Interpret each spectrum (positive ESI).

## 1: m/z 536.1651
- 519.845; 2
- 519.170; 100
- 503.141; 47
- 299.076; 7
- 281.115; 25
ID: Reads as siloxane background ion. A better scan would help confirm this. Retention time: 1131 s.

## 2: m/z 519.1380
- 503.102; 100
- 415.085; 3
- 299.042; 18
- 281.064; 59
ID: Reads as siloxane background ion. A better scan would help confirm this. Retention time: 1133 s.

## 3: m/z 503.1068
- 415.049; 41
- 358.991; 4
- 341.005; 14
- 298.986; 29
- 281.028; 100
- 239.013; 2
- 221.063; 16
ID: Reads as siloxane background ion. A better scan would help confirm this. Retention time: 1135 s.

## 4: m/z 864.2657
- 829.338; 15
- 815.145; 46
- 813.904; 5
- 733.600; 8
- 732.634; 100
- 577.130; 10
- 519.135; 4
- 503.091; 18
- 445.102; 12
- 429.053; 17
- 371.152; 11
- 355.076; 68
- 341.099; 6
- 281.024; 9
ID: Reads as siloxane background ion. A better scan would help confirm this. Retention time: 1147 s.

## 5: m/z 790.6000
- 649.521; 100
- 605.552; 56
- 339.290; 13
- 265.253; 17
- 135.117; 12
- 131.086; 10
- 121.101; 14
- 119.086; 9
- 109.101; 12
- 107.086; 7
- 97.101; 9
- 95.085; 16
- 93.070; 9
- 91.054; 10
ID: Low-mass fragments fit 135.117 C10H15+, 131.086 C10H11+, 121.101 C9H13+, 119.086 C9H11+, 109.101 C8H13+, 107.086 C8H11+, 97.101 C7H13+, 95.085 C7H11+, 93.070 C7H9+, 91.054 C7H7+. Retention time: 1152 s.

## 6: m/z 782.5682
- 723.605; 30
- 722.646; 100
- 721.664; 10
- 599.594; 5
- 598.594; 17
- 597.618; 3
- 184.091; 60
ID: Tentative composition C44H81NO8P+. A better scan would help confirm this. Some main peaks are unassigned, so the spectrum may be mixed. Retention time: 1154 s.

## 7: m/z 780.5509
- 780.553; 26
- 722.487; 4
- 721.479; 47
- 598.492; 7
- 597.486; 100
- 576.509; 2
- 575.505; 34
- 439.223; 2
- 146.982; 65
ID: C42H80NNaO8P+; most likely C42H80NO8P as [M+Na]+. No structure assigned. Retention time: 1154 s.
Fragment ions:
- m/z 780.553 precursor
- m/z 721.479 C39H71NaO8P+ (loss of C3H9N)
- m/z 575.505 C37H67O4+
- m/z 146.982 C2H5NaO4P+

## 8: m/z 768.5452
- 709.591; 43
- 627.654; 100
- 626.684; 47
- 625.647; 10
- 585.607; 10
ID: Tentative composition C43H77NO8P+. The selected precursor is its M+2 isotope peak. Retention time: 1173 s.

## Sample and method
Sample origin: Homo sapiens
Mass spectrometer: LTQ Orbitrap Velos
Time: 0 h
Method: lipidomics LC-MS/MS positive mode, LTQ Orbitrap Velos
Treatment: Ebola virus infection
Extract: chloroform/methanol lipid phase (MPLEx)
Material: hepatocarcinoma cell line cells
Data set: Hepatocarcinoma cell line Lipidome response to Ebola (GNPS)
